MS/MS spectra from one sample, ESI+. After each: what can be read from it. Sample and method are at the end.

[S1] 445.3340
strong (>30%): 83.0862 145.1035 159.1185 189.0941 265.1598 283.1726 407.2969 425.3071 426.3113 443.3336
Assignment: Low-mass fragments fit 83.0862 C6H11+. Formula: undetermined. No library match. Retention 7.5 min.

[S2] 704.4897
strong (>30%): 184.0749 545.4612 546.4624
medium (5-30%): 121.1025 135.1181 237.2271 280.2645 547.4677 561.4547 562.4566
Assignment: Tentatively the lipid PS O-31:2 (C37H70NO9P, [M+H]+). Estimated probability 0.60. Retention 8.5 min.
Peak assignments: 561.4547 = C35H61O5+; 280.2645 = C18H34NO+; 135.1181 = C10H15+; 121.1025 = C9H13+

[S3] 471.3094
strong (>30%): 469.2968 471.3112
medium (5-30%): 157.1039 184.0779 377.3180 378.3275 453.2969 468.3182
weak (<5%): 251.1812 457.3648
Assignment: Mass differences fit H2O to 453.2969. Formula: undetermined. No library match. Retention 7.9 min.

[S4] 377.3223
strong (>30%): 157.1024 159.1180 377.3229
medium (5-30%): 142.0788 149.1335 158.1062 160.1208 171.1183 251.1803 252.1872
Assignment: Best ion formula, uncertain: C28H41+. Estimated probability 0.75. Retention 7.9 min.
Peak assignments: 377.3229 = C28H41+ (precursor); 251.1803 = C19H23+; 171.1183 = C13H15+; 159.1180 = C12H15+; 157.1024 = C12H13+; 149.1335 = C11H17+

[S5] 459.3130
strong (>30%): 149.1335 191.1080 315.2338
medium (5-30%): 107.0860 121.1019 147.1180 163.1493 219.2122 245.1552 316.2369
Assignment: Likely formula C28H42O5 ([M+H]+, ion C28H43O5+). Estimated probability 0.84. Retention 8.1 min.
Peak assignments: 315.2338 = C21H31O2+; 245.1552 = C16H21O2+; 219.2122 = C16H27+; 191.1080 = C12H15O2+; 163.1493 = C12H19+; 149.1335 = C11H17+; 147.1180 = C11H15+; 121.1019 = C9H13+; 107.0860 = C8H11+
Ranked candidates for C28H42O5 [M+H]+: Chaxine B, CC(C)C(C)C=CC(C)C1CCC2C(=CC(=O)OC3(C)CCC(O)CC3=O)C(=O)CCC21C (0.19); not listed (0.81)

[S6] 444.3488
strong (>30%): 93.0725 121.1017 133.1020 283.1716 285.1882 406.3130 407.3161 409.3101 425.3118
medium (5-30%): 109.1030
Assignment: Composition C28H46NO3+; not identified further. Retention 7.8 min.

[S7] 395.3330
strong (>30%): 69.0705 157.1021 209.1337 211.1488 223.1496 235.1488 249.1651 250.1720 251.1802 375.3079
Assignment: Best ion formula, uncertain: C28H43O+. Likely class: Steroids and steroid derivatives. This scan alone may not settle the call. Estimated probability 0.90. Retention 8.0 min.
Peak assignments: 251.1802 = C19H23+; 250.1720 = C19H22+•; 223.1496 = C17H19+; 211.1488 = C16H19+; 209.1337 = C16H17+; 157.1021 = C12H13+; 69.0705 = C5H9+

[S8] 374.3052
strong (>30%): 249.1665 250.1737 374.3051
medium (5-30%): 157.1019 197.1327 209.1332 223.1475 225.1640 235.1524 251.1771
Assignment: Low-mass fragments fit 157.1019 C12H13+. Formula: undetermined. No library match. Retention 7.8 min.

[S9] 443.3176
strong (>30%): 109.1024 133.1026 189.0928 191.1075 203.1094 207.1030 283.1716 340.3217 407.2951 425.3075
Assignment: Best ion formula, uncertain: C28H43O4+. Estimated probability 0.86. Retention 7.5 min.
Peak assignments: 425.3075 = C28H41O3+ (loss of H2O); 407.2951 = C28H39O2+ (loss of 2 H2O); 283.1716 = C19H23O2+; 207.1030 = C12H15O3+; 191.1075 = C12H15O2+; 109.1024 = C8H13+
Ranked candidates for C28H42O4 [M+H]+: Paxisterol, C=C(CCC1(C)OC2OC3CC1C21CCC2C4(C)CCC(O)CC4CC4OC42C31)C(C)C (0.14); not listed (0.86)

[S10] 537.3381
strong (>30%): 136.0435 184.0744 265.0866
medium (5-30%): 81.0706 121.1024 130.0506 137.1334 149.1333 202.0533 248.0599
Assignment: Low-mass fragments fit 149.1333 C11H17+, 137.1334 C10H17+, 130.0506 C5H8NO3+, 81.0706 C6H9+. Tentative formulas, best first: C29H49N2O5S+ (93% of fragment height). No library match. Retention 7.0 min.

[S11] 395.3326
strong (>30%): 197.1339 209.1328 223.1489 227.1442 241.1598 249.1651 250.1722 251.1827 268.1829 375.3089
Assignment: Formula: undetermined. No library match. Retention 8.4 min.

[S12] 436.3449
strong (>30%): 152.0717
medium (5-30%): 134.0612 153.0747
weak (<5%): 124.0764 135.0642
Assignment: Tentative formulas, best first: C26H46NO4+ (78% of fragment height). Top candidate: [M+H]+ of C26H45NO4. Under C26H46NO4+: fragments: 152.0717 C8H10NO2+, 134.0612 C8H8NO+. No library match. Retention 8.1 min.

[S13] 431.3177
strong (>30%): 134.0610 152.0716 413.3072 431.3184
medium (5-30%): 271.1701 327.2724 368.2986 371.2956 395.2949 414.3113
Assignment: Best ion formula, uncertain: C27H43O4+. Much of the strong signal is not assigned to this ion. Retention 7.6 min.

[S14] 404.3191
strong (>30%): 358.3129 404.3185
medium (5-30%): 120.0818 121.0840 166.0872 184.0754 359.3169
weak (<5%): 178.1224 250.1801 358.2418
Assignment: Likely formula C25H41NO3 ([M+H]+, ion C25H42NO3+). Estimated probability 0.83. Retention 8.4 min.
Peak assignments: 404.3185 = C25H42NO3+ (precursor); 358.3129 = C24H40NO+ (loss of CH2O2); 250.1801 = C15H24NO2+; 184.0754 = C12H10NO+; 166.0872 = C9H12NO2+; 120.0818 = C8H10N+

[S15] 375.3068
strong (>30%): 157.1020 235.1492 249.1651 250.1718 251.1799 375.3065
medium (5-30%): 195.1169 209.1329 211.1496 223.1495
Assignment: Best ion formula, uncertain: C28H39+. This ion alone may not settle the call. Estimated probability 0.72. Retention 7.2 min.
Peak assignments: 375.3065 = C28H39+ (precursor); 251.1799 = C19H23+; 250.1718 = C19H22+•; 249.1651 = C19H21+; 235.1492 = C18H19+; 223.1495 = C17H19+; 211.1496 = C16H19+; 209.1329 = C16H17+; 195.1169 = C15H15+; 157.1020 = C12H13+

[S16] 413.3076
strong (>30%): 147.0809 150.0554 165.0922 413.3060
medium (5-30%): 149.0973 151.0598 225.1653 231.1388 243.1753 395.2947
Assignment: Composition C27H41O3+; not identified further. Estimated probability 0.99. Retention 8.4 min.
Peak assignments: 413.3060 = C27H41O3+ (precursor); 395.2947 = C27H39O2+ (loss of H2O); 243.1753 = C17H23O+; 231.1388 = C15H19O2+; 225.1653 = C17H21+; 165.0922 = C10H13O2+; 149.0973 = C10H13O+; 147.0809 = C10H11O+
Ranked candidates for C27H40O3 [M+H]+: CC(C)C(C)C=CC(C)C1CCC2C34C=CC5(CC(O)CCC5C3=CCC12C)OO4 (0.14); not listed (0.86)

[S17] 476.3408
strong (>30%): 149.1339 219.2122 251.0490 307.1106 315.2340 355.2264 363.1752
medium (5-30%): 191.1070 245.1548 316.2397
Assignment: Tentatively Chaxine B, CC(C)C(C)C=CC(C)C1CCC2C(=CC(=O)OC3(C)CCC(O)CC3=O)C(=O)CCC21C or a related isomer (C28H42O5, [M+NH4]+). Estimated probability 0.51. Retention 8.1 min.
Peak assignments: 315.2340 = C21H31O2+; 245.1548 = C16H21O2+; 219.2122 = C16H27+; 191.1070 = C12H15O2+; 149.1339 = C11H17+
Ranked candidates for C28H42O5 [M+NH4]+: Chaxine B, CC(C)C(C)C=CC(C)C1CCC2C(=CC(=O)OC3(C)CCC(O)CC3=O)C(=O)CCC21C (0.41); CC(C)C(C)C=CC(C)C1CCC2C(=CC(=O)OC3CCC(C)(O)C(=O)C3)C(=O)CCC21C (0.06); not listed (0.53)

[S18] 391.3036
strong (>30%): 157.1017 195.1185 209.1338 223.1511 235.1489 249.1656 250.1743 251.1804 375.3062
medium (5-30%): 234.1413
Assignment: Low-mass fragments fit 157.1017 C12H13+. Formula: undetermined. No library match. Retention 7.8 min.

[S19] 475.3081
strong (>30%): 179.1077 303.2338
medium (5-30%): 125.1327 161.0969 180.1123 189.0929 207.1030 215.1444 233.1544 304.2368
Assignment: Best ion formula, uncertain: C28H43O6+. Estimated probability 0.80. Retention 7.0 min.
Peak assignments: 303.2338 = C20H31O2+; 233.1544 = C15H21O2+; 215.1444 = C15H19O+; 207.1030 = C12H15O3+; 179.1077 = C11H15O2+; 161.0969 = C11H13O+; 125.1327 = C9H17+

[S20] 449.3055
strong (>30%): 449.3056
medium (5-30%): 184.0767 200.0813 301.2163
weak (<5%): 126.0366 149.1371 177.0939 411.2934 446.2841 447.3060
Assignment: Formula: undetermined. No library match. Retention 7.6 min.

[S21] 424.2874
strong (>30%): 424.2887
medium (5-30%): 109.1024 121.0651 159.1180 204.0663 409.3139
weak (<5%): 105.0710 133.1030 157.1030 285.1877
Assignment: Low-mass fragments fit 159.1180 C12H15+, 109.1024 C8H13+, 105.0710 C8H9+. Formula: undetermined. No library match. Retention 8.5 min.

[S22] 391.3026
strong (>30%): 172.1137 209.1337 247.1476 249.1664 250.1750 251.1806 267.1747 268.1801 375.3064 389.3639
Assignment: Formula: undetermined. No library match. Retention 8.3 min.

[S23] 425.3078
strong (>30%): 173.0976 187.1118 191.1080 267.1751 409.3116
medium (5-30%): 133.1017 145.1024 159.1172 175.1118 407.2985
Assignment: Best ion formula, uncertain: C28H41O3+. Estimated probability 0.70. Retention 7.6 min.
Peak assignments: 267.1751 = C19H23O+; 191.1080 = C12H15O2+; 187.1118 = C13H15O+; 175.1118 = C12H15O+; 159.1172 = C12H15+; 145.1024 = C11H13+; 133.1017 = C10H13+

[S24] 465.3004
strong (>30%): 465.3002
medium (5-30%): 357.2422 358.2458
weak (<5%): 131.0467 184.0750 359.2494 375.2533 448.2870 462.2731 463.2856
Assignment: Best ion formula, uncertain: C28H42NaO4+. Estimated probability 0.68. Retention 8.7 min.
Peak assignments: 465.3002 = C28H42NaO4+ (precursor); 131.0467 = C7H8NaO+

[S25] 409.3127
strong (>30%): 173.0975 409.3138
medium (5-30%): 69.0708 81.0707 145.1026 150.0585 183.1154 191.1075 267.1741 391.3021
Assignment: Best ion formula, uncertain: C28H41O2+. Estimated probability 0.55. Retention 8.7 min.
Peak assignments: 409.3138 = C28H41O2+ (precursor); 391.3021 = C28H39O+ (loss of H2O); 267.1741 = C19H23O+; 191.1075 = C12H15O2+; 173.0975 = C12H13O+; 145.1026 = C11H13+; 81.0707 = C6H9+; 69.0708 = C5H9+

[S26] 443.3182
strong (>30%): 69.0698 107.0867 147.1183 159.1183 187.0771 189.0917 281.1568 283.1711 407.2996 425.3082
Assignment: Likely formula C28H42O4 ([M+H]+, ion C28H43O4+). Estimated probability 0.78. Retention 8.2 min.
Peak assignments: 425.3082 = C28H41O3+ (loss of H2O); 283.1711 = C19H23O2+; 189.0917 = C12H13O2+; 159.1183 = C12H15+; 147.1183 = C11H15+; 107.0867 = C8H11+; 69.0698 = C5H9+

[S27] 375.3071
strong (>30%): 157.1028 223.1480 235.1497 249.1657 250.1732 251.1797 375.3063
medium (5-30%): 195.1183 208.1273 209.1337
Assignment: Best ion formula, uncertain: C28H39+. This ion alone may not settle the call. Estimated probability 0.65. Retention 8.1 min.
Peak assignments: 375.3063 = C28H39+ (precursor); 251.1797 = C19H23+; 250.1732 = C19H22+•; 249.1657 = C19H21+; 235.1497 = C18H19+; 223.1480 = C17H19+; 209.1337 = C16H17+; 195.1183 = C15H15+

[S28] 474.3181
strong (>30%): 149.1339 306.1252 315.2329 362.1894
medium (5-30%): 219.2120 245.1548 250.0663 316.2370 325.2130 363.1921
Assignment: Formula: undetermined. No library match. Retention 8.7 min.

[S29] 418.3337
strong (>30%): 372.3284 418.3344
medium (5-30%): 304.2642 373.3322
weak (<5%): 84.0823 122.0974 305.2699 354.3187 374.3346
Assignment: Best ion formula, uncertain: C26H44NO3+. Estimated probability 0.83. Retention 8.7 min.
Peak assignments: 418.3344 = C26H44NO3+ (precursor); 372.3284 = C25H42NO+ (loss of CH2O2); 304.2642 = C20H34NO+

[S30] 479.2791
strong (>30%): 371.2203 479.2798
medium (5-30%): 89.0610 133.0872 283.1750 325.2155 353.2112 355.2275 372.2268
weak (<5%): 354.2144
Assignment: Best ion formula, uncertain: C28H40NaO5+. Estimated probability 0.68. Retention 7.7 min.
Peak assignments: 479.2798 = C28H40NaO5+ (precursor); 372.2268 = C21H33NaO4+•; 371.2203 = C21H32NaO4+; 355.2275 = C23H31O3+

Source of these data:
Source given for the study: food metagenome
Instrument: maXis
Preparation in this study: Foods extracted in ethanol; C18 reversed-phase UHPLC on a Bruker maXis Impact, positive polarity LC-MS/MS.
Extract: ethanol
Material: food
Dose: 1x dilution
Method: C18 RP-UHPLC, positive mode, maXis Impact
Data set: FOOD Project - Plate 1
Keywords: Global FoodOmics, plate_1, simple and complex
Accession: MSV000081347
